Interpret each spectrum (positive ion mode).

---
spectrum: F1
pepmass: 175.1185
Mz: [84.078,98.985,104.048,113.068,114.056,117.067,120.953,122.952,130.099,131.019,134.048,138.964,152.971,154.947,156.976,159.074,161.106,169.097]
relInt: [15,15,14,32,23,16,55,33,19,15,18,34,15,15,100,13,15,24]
Best ion formula, uncertain: C6H15N4O2+. This scan alone may not settle the call. Much of the strong signal is not assigned to this ion. Eluted at 14 s.

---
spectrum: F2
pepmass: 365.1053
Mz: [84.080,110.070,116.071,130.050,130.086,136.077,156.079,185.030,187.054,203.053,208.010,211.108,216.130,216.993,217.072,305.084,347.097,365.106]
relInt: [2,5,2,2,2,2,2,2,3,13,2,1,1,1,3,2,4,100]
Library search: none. Formula: undetermined. Mass differences fit C2H4O2 to 305.084, C6H10O5 to 203.053. Low-mass fragments fit 130.086 C6H12NO2+, 130.050 C5H8NO3+, 116.071 C5H10NO2+, 84.080 C5H10N+. Eluted at 16 s.

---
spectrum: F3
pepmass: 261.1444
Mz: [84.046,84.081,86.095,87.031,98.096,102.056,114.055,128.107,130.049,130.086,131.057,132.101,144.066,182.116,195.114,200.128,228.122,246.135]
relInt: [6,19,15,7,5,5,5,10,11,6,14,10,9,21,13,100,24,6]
ann: [null,"C5H10N+",null,null,"C6H12N+","C4H8NO2+","C5H8NO2+","C7H14NO+","C5H8NO3+","C6H12NO2+",null,"C6H14NO2+","C6H10NO3+","C10H16NO2+",null,"C10H18NO3+",null,null]
Best ion formula, uncertain: C11H21N2O5+. Estimated probability 0.86. Eluted at 23 s.

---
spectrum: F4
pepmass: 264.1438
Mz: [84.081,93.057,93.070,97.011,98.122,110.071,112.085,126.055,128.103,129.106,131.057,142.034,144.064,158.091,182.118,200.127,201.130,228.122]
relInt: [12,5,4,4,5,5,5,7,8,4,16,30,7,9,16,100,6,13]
Ion formula C11H22NO6+; adduct and structure open. Eluted at 25 s.

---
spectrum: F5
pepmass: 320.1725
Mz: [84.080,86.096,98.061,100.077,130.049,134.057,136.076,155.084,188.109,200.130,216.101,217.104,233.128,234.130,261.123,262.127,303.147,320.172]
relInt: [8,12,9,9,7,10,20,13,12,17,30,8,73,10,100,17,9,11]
ann: ["C5H10N+","C5H12N+",null,null,"C5H8NO3+",null,"C8H10NO+",null,null,"C13H16N2+•","C13H14NO2+",null,"C13H17N2O2+",null,"C14H17N2O3+",null,null,"C15H22N5O3+ precursor"]
Tentatively N=C(N)NCCCC1NC(=O)C(Cc2ccc(O)cc2)NC1=O or a related isomer (C15H21N5O3, [M+H]+). Estimated probability 0.66. Eluted at 25 s.
Ranked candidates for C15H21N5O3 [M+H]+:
- N=C(N)NCCCC1NC(=O)C(Cc2ccc(O)cc2)NC1=O: 0.66
- something else: 0.34

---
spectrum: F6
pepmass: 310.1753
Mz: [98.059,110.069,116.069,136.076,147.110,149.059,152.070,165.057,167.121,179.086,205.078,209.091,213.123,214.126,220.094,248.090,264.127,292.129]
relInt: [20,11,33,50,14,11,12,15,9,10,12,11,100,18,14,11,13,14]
ann: [null,null,null,"C8H10NO+",null,"C9H9O2+","C8H10NO2+","C12H7N+•",null,"C14H11+",null,"C10H13N2O3+","C10H17N2O3+",null,null,null,null,null]
C15H24N3O4+; most likely C15H23N3O4 as [M+H]+. No structure assigned. This scan alone may not settle the call. Estimated probability 0.74. Eluted at 26 s.
Ranked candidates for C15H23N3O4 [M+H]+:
- Pro-Pro-Pro, O=C(O)C1CCCN1C(=O)C1CCCN1C(=O)C1CCCN1: 0.29
- something else: 0.71

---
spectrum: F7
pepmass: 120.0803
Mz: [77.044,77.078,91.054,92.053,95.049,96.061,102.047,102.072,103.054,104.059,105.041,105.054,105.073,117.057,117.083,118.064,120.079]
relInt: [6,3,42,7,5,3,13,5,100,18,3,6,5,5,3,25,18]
ann: [null,null,"C7H7+",null,null,null,"C8H6+•",null,"C8H7+",null,null,null,null,null,null,null,"C8H10N+ precursor"]
Ion formula C8H10N+; adduct and structure open. This scan alone may not settle the call. Estimated probability 0.98. Eluted at 28 s.

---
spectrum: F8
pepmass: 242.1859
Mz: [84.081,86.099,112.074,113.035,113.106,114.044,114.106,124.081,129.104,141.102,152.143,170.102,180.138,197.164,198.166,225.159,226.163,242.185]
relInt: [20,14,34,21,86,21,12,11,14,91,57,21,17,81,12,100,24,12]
ann: ["C5H10N+",null,null,"C4H5N2O2+","C6H13N2+",null,null,null,null,"C7H13N2O+","C10H18N+",null,"C11H18NO+","C11H21N2O+",null,"C12H21N2O2+",null,"C12H24N3O2+ precursor"]
C12H24N3O2+; most likely C12H23N3O2 as [M+H]+. No structure assigned. Estimated probability 0.82. Eluted at 33 s.
Ranked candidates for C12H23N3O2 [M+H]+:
- 3-(4-aminobutyl)-6-(2-methylpropyl)piperazine-2,5-dione, CC(C)CC1NC(=O)C(CCCCN)NC1=O: 0.25
- 3-(4-aminobutyl)-6-[(2S)-butan-2-yl]piperazine-2,5-dione, CCC(C)C1NC(=O)C(CCCCN)NC1=O (in silico): 0.06
- something else: 0.69

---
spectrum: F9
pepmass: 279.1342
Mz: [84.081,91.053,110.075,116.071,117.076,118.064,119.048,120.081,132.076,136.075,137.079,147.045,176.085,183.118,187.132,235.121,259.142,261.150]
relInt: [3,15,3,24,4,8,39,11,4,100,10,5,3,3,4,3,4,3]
ann: [null,"C7H7+",null,"C5H10NO2+",null,"C8H8N+","C8H7O+","C8H10N+",null,"C8H10NO+",null,"C9H7O2+",null,null,null,null,null,null]
C14H19N2O4+; most likely C14H18N2O4 as [M+H]+. No structure assigned. This scan alone may not settle the call. Estimated probability 0.86. Eluted at 35 s.

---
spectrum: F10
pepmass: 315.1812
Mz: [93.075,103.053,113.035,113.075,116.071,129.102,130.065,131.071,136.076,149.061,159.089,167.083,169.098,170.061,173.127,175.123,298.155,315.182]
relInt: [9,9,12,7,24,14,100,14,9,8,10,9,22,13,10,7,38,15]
ann: [null,null,"C4H5N2O2+",null,null,"C6H13N2O+","C9H8N+",null,"C8H10NO+",null,null,null,null,null,null,"C11H15N2+","C17H20N3O2+","C17H23N4O2+ precursor"]
C17H23N4O2+; most likely C17H22N4O2 as [M+H]+. No structure assigned. Estimated probability 0.74. Eluted at 44 s.

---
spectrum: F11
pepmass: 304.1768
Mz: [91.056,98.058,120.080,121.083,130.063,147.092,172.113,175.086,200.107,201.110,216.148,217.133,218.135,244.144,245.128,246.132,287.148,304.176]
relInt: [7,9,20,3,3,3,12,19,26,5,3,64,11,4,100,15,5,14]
ann: [null,null,"C8H10N+",null,null,null,null,"C10H11N2O+","C13H14NO+",null,null,"C13H17N2O+",null,null,"C14H17N2O2+",null,"C15H19N4O2+","C15H22N5O2+ precursor"]
[M+H]+ of C15H21N5O2; probably N=C(N)NCCCC1NC(=O)C(Cc2ccccc2)NC1=O or a near isomer. Estimated probability 0.74. Eluted at 50 s.
Ranked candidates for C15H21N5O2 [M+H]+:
- N=C(N)NCCCC1NC(=O)C(Cc2ccccc2)NC1=O: 0.74
- something else: 0.26

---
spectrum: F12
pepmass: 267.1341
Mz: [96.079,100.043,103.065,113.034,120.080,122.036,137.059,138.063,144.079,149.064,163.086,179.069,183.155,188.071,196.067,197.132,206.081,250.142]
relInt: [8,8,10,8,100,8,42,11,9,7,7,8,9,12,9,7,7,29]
ann: [null,null,null,"C4H5N2O2+","C8H10N+",null,"C8H9O2+",null,null,null,"C9H11N2O+","C10H11O3+",null,"C11H10NO2+",null,null,"C11H12NO3+",null]
C13H19N2O4+; most likely C13H18N2O4 as [M+H]+. No structure assigned. This scan alone may not settle the call. Estimated probability 0.75. Eluted at 53 s.

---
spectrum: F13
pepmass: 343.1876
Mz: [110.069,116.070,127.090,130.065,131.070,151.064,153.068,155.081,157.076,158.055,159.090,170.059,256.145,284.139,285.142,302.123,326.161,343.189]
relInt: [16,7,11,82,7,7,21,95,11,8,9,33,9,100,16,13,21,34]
ann: [null,"C5H10NO2+",null,"C9H8N+",null,null,null,"C7H11N2O2+","C10H9N2+",null,"C10H11N2+","C11H8NO+","C15H18N3O+","C16H18N3O2+",null,null,"C17H20N5O2+","C17H23N6O2+ precursor"]
Tentatively NC(N)=NCCCC1NC(=O)C(Cc2c[nH]c3ccccc23)NC1=O or a related isomer (C17H22N6O2, [M+H]+). Estimated probability 0.52. Eluted at 57 s.
Ranked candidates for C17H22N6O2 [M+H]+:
- NC(N)=NCCCC1NC(=O)C(Cc2c[nH]c3ccccc23)NC1=O: 0.52
- something else: 0.48

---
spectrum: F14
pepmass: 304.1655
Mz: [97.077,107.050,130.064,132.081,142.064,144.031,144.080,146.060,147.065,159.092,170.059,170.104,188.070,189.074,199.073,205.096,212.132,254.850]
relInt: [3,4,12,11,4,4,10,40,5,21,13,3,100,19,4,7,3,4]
ann: [null,null,"C9H8N+","C9H10N+",null,null,"C10H10N+","C9H8NO+",null,"C10H11N2+","C11H8NO+",null,"C11H10NO2+",null,null,"C11H13N2O2+",null,null]
Tentatively Val-trp, CC(C)C(N)C(=O)NC(Cc1c[nH]c2ccccc12)C(=O)O or a related isomer (C16H21N3O3, [M+H]+). Likely class: Carboxylic acids and derivatives. Estimated probability 0.60. Eluted at 145 s.
Ranked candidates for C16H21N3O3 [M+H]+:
- Val-trp, CC(C)C(N)C(=O)NC(Cc1c[nH]c2ccccc12)C(=O)O: 0.60
- 2-(2-aminopentanoylamino)-3-(1H-indol-3-yl)propanoic acid, CCCC(N)C(=O)NC(Cc1c[nH]c2ccccc12)C(=O)O: 0.07
- tryptophylvaline, CC(C)C(NC(=O)C(N)Cc1c[nH]c2ccccc12)C(=O)O: 0.04
- something else: 0.29

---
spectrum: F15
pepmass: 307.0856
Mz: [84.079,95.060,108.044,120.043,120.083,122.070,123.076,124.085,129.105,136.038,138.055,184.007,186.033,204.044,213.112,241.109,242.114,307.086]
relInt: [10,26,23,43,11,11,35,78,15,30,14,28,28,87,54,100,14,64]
ann: [null,"C5H7N2+","C6H6NO+","C5H4N4+•",null,"C6H8N3+",null,null,null,"C7H6NO2+","C7H8NO2+",null,"C6H8N3O2S+","C6H10N3O3S+","C12H13N4+",null,null,"C13H15N4O3S+ precursor"]
C13H15N4O3S+; most likely C13H14N4O3S as [M+H]+. No structure assigned. Estimated probability 0.94. Eluted at 155 s.
Ranked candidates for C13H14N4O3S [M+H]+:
- Cc1cc(C)nc(NS(=O)(=O)c2ccc(NC=O)cc2)n1: 0.48
- C=Nc1ccc(S(=O)(=O)Nc2nc(C)cc(C)n2)cc1O (in silico): 0.04
- something else: 0.48

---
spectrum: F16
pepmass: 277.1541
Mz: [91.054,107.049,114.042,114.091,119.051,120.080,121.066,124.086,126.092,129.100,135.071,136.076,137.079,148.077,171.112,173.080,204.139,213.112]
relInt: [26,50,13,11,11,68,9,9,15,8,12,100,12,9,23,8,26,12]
ann: ["C7H7+","C7H7O+",null,"C6H12NO+",null,"C8H10N+",null,null,"C7H12NO+",null,null,"C8H10NO+",null,null,"C8H15N2O2+",null,"C13H18NO+",null]
Tentatively Cyclo(Tyr-Leu), CC(C)CC1NC(=O)C(Cc2ccc(O)cc2)NC1=O or a related isomer (C15H20N2O3, [M+H]+). Estimated probability 0.58. Eluted at 157 s.
Ranked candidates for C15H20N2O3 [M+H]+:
- Cyclo(Tyr-Leu), CC(C)CC1NC(=O)C(Cc2ccc(O)cc2)NC1=O: 0.47
- CCC(C)C1NC(=O)C(Cc2ccc(O)cc2)NC1=O: 0.07
- something else: 0.46

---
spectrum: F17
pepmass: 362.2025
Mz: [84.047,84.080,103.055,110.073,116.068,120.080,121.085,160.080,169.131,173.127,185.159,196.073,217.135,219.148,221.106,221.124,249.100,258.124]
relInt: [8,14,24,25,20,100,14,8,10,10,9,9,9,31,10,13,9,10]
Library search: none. Formula: undetermined. Low-mass fragments fit 120.080 C8H10N+, 84.080 C5H10N+. Possible markers: 120.080 (phenylalanine immonium). Eluted at 159 s.

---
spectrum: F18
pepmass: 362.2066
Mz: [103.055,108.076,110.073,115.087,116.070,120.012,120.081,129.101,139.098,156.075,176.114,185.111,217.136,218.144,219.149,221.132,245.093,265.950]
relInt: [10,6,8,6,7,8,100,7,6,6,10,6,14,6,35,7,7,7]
ann: [null,null,null,"C5H11N2O+","C5H10NO2+",null,"C8H10N+",null,null,null,null,null,null,null,"C13H19N2O+","C17H17+",null,null]
Best ion formula, uncertain: C19H28N3O4+. Estimated probability 0.69. Eluted at 161 s.
Ranked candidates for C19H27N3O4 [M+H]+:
- Phe-Val-Pro, CC(C)C(NC(=O)C(N)Cc1ccccc1)C(=O)N1CCCC1C(=O)O: 0.21
- Val-Phe-Pro, CC(C)C(N)C(=O)NC(Cc1ccccc1)C(=O)N1CCCC1C(=O)O: 0.13
- something else: 0.66

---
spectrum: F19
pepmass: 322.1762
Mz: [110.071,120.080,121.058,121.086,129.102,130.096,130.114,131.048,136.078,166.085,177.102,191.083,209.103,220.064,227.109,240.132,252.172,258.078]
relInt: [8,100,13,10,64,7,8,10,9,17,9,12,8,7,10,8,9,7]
ann: ["C5H8N3+","C8H10N+",null,null,"C6H13N2O+","C5H12N3O+",null,"C9H7O+",null,null,"C10H13N2O+",null,null,null,null,null,null,null]
C16H24N3O4+; most likely C16H23N3O4 as [M+H]+. No structure assigned. Estimated probability 0.80. Eluted at 162 s.
Ranked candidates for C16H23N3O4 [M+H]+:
- Val-Gly-Phe, CC(C)C(N)C(=O)NCC(=O)NC(Cc1ccccc1)C(=O)O: 0.07
- CCC(NC(=O)C(C)N)C(=O)NC(Cc1ccccc1)C(=O)O (in silico): 0.04
- something else: 0.89

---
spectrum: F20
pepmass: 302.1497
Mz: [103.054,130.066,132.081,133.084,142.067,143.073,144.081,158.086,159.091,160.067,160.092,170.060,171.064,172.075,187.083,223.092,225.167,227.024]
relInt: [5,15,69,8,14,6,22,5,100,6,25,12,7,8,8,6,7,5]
ann: ["C8H7+","C9H8N+","C9H10N+",null,null,null,"C10H10N+",null,"C10H11N2+",null,null,"C11H8NO+",null,"C11H10NO+",null,null,null,null]
C16H20N3O3+; most likely C16H19N3O3 as [M+H]+. No structure assigned. This scan alone may not settle the call. Estimated probability 0.76. Eluted at 162 s.
Ranked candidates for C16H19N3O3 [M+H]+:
- trp-pro, NC(Cc1c[nH]c2ccccc12)C(=O)N1CCCC1C(=O)O: 0.17
- COC(=O)C1(NC(=O)C(N)Cc2c[nH]c3ccccc23)CC1: 0.03
- NC(Cc1cc2ccccc2[nH]1)C(=O)N1CCCC1C(=O)O: 0.03
- something else: 0.77

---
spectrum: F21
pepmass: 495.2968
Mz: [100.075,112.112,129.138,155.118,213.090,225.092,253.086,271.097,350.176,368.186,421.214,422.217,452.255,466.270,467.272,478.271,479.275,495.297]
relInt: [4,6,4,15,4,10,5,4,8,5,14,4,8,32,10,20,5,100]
ann: ["C5H10NO+","C7H14N+","C7H17N2+","C8H15N2O+","C14H13O2+",null,"C16H13O3+",null,"C25H22N2+•","C25H24N2O+•",null,null,null,"C27H36N3O4+",null,null,null,"C28H39N4O4+ precursor"]
C28H39N4O4+; most likely C28H38N4O4 as [M+H]+. No structure assigned. Estimated probability 0.76. Eluted at 167 s.
Ranked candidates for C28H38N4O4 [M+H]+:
- O=C1CC2NCCCNCCCCN(CCCN1)C(=O)CCc1ccc(O)c(c1)Oc1ccc2cc1 (in silico): 0.17
- something else: 0.83

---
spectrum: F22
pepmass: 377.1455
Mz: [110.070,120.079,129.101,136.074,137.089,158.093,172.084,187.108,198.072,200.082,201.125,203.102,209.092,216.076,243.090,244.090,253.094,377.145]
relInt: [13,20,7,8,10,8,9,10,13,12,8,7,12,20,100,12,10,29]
Ion formula C17H21N4O6+; adduct and structure open. Eluted at 167 s.

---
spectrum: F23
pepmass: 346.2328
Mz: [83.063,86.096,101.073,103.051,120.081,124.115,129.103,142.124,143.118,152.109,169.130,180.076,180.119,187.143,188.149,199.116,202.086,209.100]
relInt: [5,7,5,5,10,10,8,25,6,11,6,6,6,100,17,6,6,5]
ann: [null,"C5H12N+",null,null,"C8H10N+",null,null,null,"C7H15N2O+",null,null,"C8H10N3O2+",null,"C9H19N2O2+",null,null,null,null]
Best ion formula, uncertain: C16H32N3O5+. Estimated probability 0.61. Eluted at 168 s.
Ranked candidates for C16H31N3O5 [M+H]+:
- Thr-Ile-Ile, CCC(C)C(NC(=O)C(NC(=O)C(N)C(C)O)C(C)CC)C(=O)O: 0.16
- Thr-Leu-Ile, CCC(C)C(NC(=O)C(CC(C)C)NC(=O)C(N)C(C)O)C(=O)O: 0.10
- Thr-Leu-Leu, CC(C)CC(NC(=O)C(CC(C)C)NC(=O)C(N)C(C)O)C(=O)O: 0.07
- Thr-Ile-Leu, CCC(C)C(NC(=O)C(N)C(C)O)C(=O)NC(CC(C)C)C(=O)O: 0.06
- something else: 0.61

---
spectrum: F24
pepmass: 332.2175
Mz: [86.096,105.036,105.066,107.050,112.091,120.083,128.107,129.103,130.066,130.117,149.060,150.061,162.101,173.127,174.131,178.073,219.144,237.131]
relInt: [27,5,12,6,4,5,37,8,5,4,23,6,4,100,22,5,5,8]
ann: ["C5H12N+",null,"C3H9N2O2+",null,null,null,"C7H14NO+","C6H13N2O+",null,null,null,null,null,"C8H17N2O2+",null,null,null,null]
Best ion formula, uncertain: C15H30N3O5+. Estimated probability 0.54. Eluted at 170 s.
Ranked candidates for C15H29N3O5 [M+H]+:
- Ser-Leu-Leu, CC(C)CC(NC(=O)C(CC(C)C)NC(=O)C(N)CO)C(=O)O: 0.23
- Ser-Ile-Ile, CCC(C)C(NC(=O)C(NC(=O)C(N)CO)C(C)CC)C(=O)O: 0.09
- Ser-Ile-Leu, CCC(C)C(NC(=O)C(N)CO)C(=O)NC(CC(C)C)C(=O)O: 0.07
- Thr-Val-Ile, CCC(C)C(NC(=O)C(NC(=O)C(N)C(C)O)C(C)C)C(=O)O: 0.04
- Ser-Leu-Ile, CCC(C)C(NC(=O)C(CC(C)C)NC(=O)C(N)CO)C(=O)O: 0.04
- something else: 0.53

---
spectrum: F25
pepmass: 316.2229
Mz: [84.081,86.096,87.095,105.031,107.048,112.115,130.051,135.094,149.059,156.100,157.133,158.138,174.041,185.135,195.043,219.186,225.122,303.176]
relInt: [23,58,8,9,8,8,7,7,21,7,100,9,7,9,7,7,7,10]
ann: ["C5H10N+","C5H12N+",null,null,null,null,null,null,"C9H9O2+",null,"C8H17N2O+",null,null,null,null,"C14H23N2+",null,null]
Best ion formula, uncertain: C15H30N3O4+. Estimated probability 0.59. Eluted at 172 s.
Ranked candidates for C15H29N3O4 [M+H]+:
- Ala-Ile-Ile, CCC(C)C(NC(=O)C(NC(=O)C(C)N)C(C)CC)C(=O)O: 0.15
- Ile-Ala-Ile, CCC(C)C(N)C(=O)NC(C)C(=O)NC(C(=O)O)C(C)CC: 0.09
- Leu-Ala-Leu, CC(C)CC(N)C(=O)NC(C)C(=O)NC(CC(C)C)C(=O)O: 0.05
- Ala-Leu-Ile, CCC(C)C(NC(=O)C(CC(C)C)NC(=O)C(C)N)C(=O)O: 0.05
- Ala-Ile-Leu, CCC(C)C(NC(=O)C(C)N)C(=O)NC(CC(C)C)C(=O)O: 0.04
- something else: 0.62

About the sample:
Organism or sample type: Mus musculus
Mass spectrometer: impact
Run details: health: healthy; extract: methanol-water (1:1); material: caecum tissue; method: C18 RP-UHPLC, Bruker Maxis Impact, positive ESI
Title: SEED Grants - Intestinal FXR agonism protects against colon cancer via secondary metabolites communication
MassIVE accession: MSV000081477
